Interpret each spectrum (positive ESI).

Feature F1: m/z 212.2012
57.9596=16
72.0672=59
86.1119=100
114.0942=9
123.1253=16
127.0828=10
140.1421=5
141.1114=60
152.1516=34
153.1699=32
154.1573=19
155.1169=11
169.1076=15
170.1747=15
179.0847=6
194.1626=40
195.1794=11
Ion formula probably C13H26NO+. This scan alone may not settle the call. Much of the strong signal is not assigned to this ion. Elutes at 1936 s.

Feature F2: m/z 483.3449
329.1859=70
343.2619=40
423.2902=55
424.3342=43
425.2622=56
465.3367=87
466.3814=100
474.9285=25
Ion formula probably C29H48NaO4+. This ion alone may not settle the call. Elutes at 1991 s.

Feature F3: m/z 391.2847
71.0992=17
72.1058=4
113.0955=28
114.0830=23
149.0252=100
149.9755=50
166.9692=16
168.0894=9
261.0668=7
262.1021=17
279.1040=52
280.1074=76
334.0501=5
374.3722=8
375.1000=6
Ion formula probably C24H39O4+. Much of the strong signal is not assigned to this ion. Elutes at 1954 s.

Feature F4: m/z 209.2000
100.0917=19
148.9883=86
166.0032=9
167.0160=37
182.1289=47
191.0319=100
Ion formula probably C13H25N2+. This scan alone may not settle the call. Much of the strong signal is not assigned to this ion. Elutes at 1996 s.

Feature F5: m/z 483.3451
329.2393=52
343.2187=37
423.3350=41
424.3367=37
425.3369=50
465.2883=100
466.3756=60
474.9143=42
Ion formula probably C29H48NaO4+. This ion alone may not settle the call. Elutes at 1969 s.

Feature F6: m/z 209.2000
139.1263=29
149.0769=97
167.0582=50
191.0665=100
Ion formula probably C13H25N2+. This scan alone may not settle the call. Much of the strong signal is not assigned to this ion. Elutes at 1930 s.

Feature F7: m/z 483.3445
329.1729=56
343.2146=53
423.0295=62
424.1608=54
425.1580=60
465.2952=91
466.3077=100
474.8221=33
Ion formula probably C29H48NaO4+. This ion alone may not settle the call. Elutes at 1928 s.

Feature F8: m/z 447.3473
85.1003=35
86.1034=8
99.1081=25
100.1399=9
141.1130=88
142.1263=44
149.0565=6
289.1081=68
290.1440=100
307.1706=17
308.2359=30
Ion formula probably C28H47O4+. This scan alone may not settle the call. Much of the strong signal is not assigned to this ion. Elutes at 1919 s.

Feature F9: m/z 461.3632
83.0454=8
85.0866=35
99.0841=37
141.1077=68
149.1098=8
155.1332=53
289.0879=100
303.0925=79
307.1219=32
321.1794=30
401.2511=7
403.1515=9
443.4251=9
Ion formula probably C29H49O4+. This ion alone may not settle the call. Much of the strong signal is not assigned to this ion. Elutes at 1931 s.

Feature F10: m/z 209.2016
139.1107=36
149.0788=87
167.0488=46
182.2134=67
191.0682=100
Ion formula probably C13H25N2+. This scan alone may not settle the call. Much of the strong signal is not assigned to this ion. Elutes at 1909 s.

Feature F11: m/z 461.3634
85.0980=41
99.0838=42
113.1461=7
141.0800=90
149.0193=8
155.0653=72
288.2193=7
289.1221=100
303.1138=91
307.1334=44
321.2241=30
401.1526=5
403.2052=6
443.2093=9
Ion formula probably C29H49O4+. This scan alone may not settle the call. Much of the strong signal is not assigned to this ion. Elutes at 1975 s.

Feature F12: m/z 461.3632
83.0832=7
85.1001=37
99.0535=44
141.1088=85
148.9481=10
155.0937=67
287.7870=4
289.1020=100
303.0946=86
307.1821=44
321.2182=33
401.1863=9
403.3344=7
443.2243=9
Ion formula probably C29H49O4+. This scan alone may not settle the call. Much of the strong signal is not assigned to this ion. Elutes at 1953 s.

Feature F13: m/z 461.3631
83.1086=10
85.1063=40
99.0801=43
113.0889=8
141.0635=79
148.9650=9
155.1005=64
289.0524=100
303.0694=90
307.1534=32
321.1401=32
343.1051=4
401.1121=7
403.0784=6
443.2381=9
Ion formula probably C29H49O4+. This ion alone may not settle the call. Much of the strong signal is not assigned to this ion. Elutes at 1997 s.

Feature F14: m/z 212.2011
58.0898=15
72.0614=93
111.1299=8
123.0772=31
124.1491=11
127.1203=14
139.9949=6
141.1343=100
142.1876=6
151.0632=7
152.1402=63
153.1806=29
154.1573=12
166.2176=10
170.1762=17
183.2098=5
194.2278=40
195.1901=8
Ion formula probably C13H26NO+. Much of the strong signal is not assigned to this ion. Elutes at 1914 s.

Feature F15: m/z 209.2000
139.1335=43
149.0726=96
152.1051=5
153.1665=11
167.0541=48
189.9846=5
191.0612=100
Ion formula probably C13H25N2+. This scan alone may not settle the call. Much of the strong signal is not assigned to this ion. Elutes at 1952 s.

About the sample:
MS platform: LTQ Velos ETD
Study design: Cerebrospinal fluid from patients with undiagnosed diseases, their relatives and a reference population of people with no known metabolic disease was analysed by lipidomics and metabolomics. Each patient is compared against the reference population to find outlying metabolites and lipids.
Run type: blank
Method: LC-MS/MS lipidomics, positive mode
Project: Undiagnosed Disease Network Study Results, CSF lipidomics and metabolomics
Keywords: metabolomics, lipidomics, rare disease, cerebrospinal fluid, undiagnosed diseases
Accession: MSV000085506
